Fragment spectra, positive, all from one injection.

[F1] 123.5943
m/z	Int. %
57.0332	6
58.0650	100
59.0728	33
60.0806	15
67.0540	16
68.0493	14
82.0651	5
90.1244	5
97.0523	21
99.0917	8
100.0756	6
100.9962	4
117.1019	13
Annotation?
Unknown. RT 0.7 min.

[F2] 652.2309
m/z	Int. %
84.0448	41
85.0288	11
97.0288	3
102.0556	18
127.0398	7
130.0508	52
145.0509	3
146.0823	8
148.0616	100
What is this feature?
By mass alone: 148.0616 C6H6N5+, 85.0288 C4H5O2+, 84.0448 C4H6NO+. RT 0.8 min.

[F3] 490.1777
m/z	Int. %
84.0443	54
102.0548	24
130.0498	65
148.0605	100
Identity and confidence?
Probably not a sample metabolite as such: magnesium adduct ion, MgC17H30N4O11+. Confidence 0.56. RT 0.8 min.

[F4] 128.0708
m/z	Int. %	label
56.0494	21	C3H6N+
82.0650	4
84.0443	79	C4H6NO+
84.0806	100	C5H10N+
Annotation?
Best ion formula, uncertain: C6H10NO2+. Confidence 0.78. RT 0.8 min.

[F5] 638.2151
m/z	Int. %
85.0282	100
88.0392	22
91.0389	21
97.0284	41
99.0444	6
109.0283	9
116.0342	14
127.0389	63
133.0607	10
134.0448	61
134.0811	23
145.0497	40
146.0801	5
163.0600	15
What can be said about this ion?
By mass alone: 163.0600 C6H11O5+, 145.0497 C6H9O4+, 134.0811 C5H12NO3+, 127.0389 C6H7O3+, 116.0342 C4H6NO3+, 109.0283 C6H5O2+, 99.0444 C5H7O2+, 97.0284 C5H5O2+, 91.0389 C3H7O3+, 88.0392 C3H6NO2+, 85.0282 C4H5O2+. RT 0.8 min.

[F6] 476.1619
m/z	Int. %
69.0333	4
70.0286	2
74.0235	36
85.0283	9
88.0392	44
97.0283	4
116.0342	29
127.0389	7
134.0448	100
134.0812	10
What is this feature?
By mass alone: 134.0812 C5H12NO3+, 127.0389 C6H7O3+, 116.0342 C4H6NO3+, 88.0392 C3H6NO2+, 85.0283 C4H5O2+, 74.0235 C2H4NO2+. RT 0.8 min.

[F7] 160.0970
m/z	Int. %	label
55.0541	2
58.0650	32	C3H8N+
70.0650	40	C4H8N+
88.0755	100	C4H10NO+
96.0806	35	C6H10N+
100.0756	4
102.0548	9	C4H8NO2+
114.0913	50	C6H12NO+
142.0865	2
160.0970	66	C7H14NO3+ precursor
What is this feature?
Tentatively Betonicine, C[N+]1(C)CC(O)CC1C(=O)[O-] (C7H13NO3, [M+H]+). Confidence 0.67. RT 0.8 min.
Possible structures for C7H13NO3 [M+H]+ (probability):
- Betonicine, C[N+]1(C)CC(O)CC1C(=O)[O-], p=0.67
- something else, p=0.33

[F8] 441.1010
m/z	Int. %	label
69.0334	15	C4H5O+
73.0283	3
81.0334	2
85.0283	74	C4H5O2+
91.0389	5	C3H7O3+
97.0283	31	C5H5O2+
98.9841	100	H4O4P+
99.0440	5	C5H7O2+
109.0284	8	C6H5O2+
127.0390	33	C6H7O3+
145.0497	15	C6H9O4+
What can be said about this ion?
Ion C12H26O15P+, likely [M+H]+ of C12H25O15P; structure open. Confidence 0.86. RT 0.8 min.

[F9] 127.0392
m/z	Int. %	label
51.0229	2
53.0021	6	C3HO+
53.0385	59	C4H5+
55.0178	10	C3H3O+
55.9343	3
67.9348	3
69.0334	46	C4H5O+
81.0334	45	C5H5O+
97.0283	5	C5H5O2+
98.0362	2
98.9841	100
109.0284	11	C6H5O2+
127.0390	2	C6H7O3+ precursor
What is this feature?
Ion formula C6H7O3+; adduct and structure open. This scan alone may not settle the call. Confidence 0.97. RT 0.8 min.

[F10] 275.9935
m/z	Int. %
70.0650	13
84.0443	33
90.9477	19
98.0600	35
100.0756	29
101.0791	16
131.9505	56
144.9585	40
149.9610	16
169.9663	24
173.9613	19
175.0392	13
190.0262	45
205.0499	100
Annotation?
Likely inorganic or metal-containing ion. Confidence 0.80. RT 0.9 min.

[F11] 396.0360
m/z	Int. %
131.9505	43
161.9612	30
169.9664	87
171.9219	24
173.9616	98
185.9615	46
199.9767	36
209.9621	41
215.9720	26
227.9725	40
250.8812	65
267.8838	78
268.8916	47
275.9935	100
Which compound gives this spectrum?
Likely inorganic or metal-containing ion. Confidence 0.80. RT 0.9 min.

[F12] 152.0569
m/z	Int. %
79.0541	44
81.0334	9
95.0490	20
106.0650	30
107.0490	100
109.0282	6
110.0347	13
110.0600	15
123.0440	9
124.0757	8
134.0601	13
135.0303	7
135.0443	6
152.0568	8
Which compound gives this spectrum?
Ion formula C5H6N5O+; adduct and structure open. RT 0.9 min.

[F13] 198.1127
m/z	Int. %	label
53.9389	6
79.0540	7	C6H7+
80.0493	17	C5H6N+
82.0650	100	C5H8N+
84.0443	10	C4H6NO+
96.0807	12	C6H10N+
106.0651	10	C7H8N+
108.0442	6	C6H6NO+
109.0520	7
110.0600	21	C6H8NO+
123.0441	8	C7H7O2+
124.0394	5	C6H6NO2+
124.0757	39	C7H10NO+
152.0706	15	C8H10NO2+
What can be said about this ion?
Ion C10H16NO3+, likely [M+H]+ of C10H15NO3; structure open. Confidence 0.85. RT 0.9 min.

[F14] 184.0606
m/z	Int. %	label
72.9370	20
82.0648	5	C5H8N+
86.0963	9
88.0391	22	C3H6NO2+
90.9475	12
96.0442	60	C5H6NO+
97.0647	6	C6H9O+
109.0521	37	C6H7NO+•
110.0600	12	C6H8NO+
113.9637	11
125.0000	6
138.0550	100	C7H8NO2+
160.9534	5
184.0609	14	C8H10NO4+ precursor
What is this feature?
Ion C8H10NO4+, likely [M+H]+ of C8H9NO4; structure open. Confidence 0.83. RT 0.9 min.

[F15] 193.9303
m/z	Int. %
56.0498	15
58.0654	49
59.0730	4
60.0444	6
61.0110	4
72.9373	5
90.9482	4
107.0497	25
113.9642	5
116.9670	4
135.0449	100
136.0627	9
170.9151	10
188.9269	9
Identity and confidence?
No annotation. RT 0.9 min.

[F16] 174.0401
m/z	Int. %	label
55.0541	15	C4H7+
56.0494	38	C3H6N+
60.0443	31	C2H6NO+
70.0650	58
71.0683	10
82.0650	44
84.0806	19
86.0235	24	C3H4NO2+
88.0391	10	C3H6NO2+
110.0235	12	C5H4NO2+
110.0963	34
118.0651	13
128.1069	100
132.0808	16
Which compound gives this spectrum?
Best ion formula, uncertain: C6H8NO5+. Confidence 0.81. RT 0.9 min.
Possible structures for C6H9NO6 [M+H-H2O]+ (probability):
- 2-amino-3-(2-carboxyacetyl)oxypropanoic acid, NC(COC(=O)CC(=O)O)C(=O)O, p=0.15
- O=C(O)CC(=O)NC(CO)C(=O)O (in silico), p=0.07
- something else, p=0.78

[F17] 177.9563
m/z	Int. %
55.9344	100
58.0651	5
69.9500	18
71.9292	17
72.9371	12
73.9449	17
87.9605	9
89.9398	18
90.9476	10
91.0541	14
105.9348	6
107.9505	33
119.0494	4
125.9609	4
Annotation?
Likely inorganic or metal-containing ion. Confidence 0.80. RT 0.9 min.

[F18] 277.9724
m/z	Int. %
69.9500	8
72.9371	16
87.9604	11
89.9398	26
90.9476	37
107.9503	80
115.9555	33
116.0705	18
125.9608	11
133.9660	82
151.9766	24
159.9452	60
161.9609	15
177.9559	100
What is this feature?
Likely inorganic or metal-containing ion. Confidence 0.80. RT 0.9 min.

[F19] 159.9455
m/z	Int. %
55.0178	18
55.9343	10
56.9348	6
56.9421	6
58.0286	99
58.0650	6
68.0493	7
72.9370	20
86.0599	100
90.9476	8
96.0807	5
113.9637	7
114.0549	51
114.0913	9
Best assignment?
No annotation. RT 0.9 min.

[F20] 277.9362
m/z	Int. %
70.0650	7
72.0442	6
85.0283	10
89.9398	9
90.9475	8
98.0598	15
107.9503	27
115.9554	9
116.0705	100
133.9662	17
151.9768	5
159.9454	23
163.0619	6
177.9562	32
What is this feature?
Likely inorganic or metal-containing ion. Confidence 0.80. RT 1.0 min.

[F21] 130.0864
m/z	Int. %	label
55.0542	28	C4H7+
56.0494	4
58.0650	8	C3H8N+
70.0650	3
71.0728	10
72.9370	22
84.0807	3
86.0599	6	C4H8NO+
86.0963	100	C5H12N+
90.9476	10
Which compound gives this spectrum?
Ion C6H12NO2+, likely [M+H]+ of C6H11NO2; structure open. Confidence 0.86. RT 1.0 min.
Possible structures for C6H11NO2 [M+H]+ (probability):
- 3,5,5-trimethyl-1,3-oxazolidin-2-one, CN1CC(C)(C)OC1=O, p=0.19
- 3,4,5-trimethyl-1,3-oxazolidin-2-one, CC1OC(=O)N(C)C1C, p=0.04
- something else, p=0.77

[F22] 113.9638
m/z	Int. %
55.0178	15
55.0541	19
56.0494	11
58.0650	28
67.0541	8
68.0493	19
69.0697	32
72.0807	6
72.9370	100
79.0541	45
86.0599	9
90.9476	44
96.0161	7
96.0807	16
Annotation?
Probably not a sample metabolite as such: iron adduct ion, FeC2H4NO+. This scan alone may not settle the call. Confidence 0.95. RT 1.0 min.

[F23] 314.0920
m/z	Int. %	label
69.0332	11	C4H5O+
70.0650	11	C4H8N+
71.0489	51	C4H7O+
81.0331	6	C5H5O+
85.0282	29	C4H5O2+
89.0595	86	C4H9O2+
97.0282	65	C5H5O2+
98.0599	4	C5H8NO+
99.0439	33	C5H7O2+
109.0282	5	C6H5O2+
117.0545	40	C5H9O3+
134.0963	9	C9H12N+
136.0617	100	C5H6N5+
152.1068	15	C9H14NO+
Identity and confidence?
Tentatively 5'-Deoxy-5'-(methylsulfinyl)adenosine, C[S+]([O-])CC1OC(n2cnc3c(N)ncnc32)C(O)C1O or a related isomer (C11H15N5O4S, [M+H]+). Confidence 0.61. RT 1.0 min.
Possible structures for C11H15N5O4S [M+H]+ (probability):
- 5'-Deoxy-5'-(methylsulfinyl)adenosine, C[S+]([O-])CC1OC(n2cnc3c(N)ncnc32)C(O)C1O, p=0.18
- something else, p=0.82

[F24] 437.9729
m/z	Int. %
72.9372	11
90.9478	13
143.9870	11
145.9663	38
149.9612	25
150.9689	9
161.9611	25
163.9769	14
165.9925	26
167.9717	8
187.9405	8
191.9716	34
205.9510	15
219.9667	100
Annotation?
Likely inorganic or metal-containing ion. Confidence 0.80. RT 1.0 min.

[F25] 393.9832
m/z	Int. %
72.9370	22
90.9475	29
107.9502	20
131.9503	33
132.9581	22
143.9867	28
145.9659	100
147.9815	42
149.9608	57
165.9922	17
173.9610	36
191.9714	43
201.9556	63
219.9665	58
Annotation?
Likely inorganic or metal-containing ion. Confidence 0.80. RT 1.0 min.

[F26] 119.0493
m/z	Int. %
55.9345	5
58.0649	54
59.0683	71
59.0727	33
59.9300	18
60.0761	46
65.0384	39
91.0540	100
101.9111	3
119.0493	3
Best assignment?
Ion formula C8H7O+; adduct and structure open. May be an in-source fragment. Much of the strong signal is not assigned to this ion. RT 1.0 min.

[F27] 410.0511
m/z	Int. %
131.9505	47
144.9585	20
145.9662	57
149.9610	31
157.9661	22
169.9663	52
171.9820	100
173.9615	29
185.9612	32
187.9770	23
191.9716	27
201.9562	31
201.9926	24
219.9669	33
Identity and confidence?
Likely inorganic or metal-containing ion. Confidence 0.80. RT 1.0 min.

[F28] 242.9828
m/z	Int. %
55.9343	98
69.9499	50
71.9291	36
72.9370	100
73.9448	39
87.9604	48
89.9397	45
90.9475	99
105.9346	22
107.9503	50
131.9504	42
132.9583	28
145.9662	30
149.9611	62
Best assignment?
Likely inorganic or metal-containing ion. Confidence 0.80. RT 1.0 min.

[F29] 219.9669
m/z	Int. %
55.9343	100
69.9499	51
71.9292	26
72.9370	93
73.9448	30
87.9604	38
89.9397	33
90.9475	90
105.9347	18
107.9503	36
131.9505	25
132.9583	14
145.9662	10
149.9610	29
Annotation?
Likely inorganic or metal-containing ion. Confidence 0.80. RT 1.0 min.

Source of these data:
Organism: Piper
Instrument: Orbitrap ID-X
Preparation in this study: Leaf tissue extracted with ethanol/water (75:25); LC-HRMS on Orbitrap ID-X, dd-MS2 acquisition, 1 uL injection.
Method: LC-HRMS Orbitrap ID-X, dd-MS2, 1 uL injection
Extract: ethanol/water 75:25
Material: leaf
Study: Piper Plants LC-HRMS Screening
Accession: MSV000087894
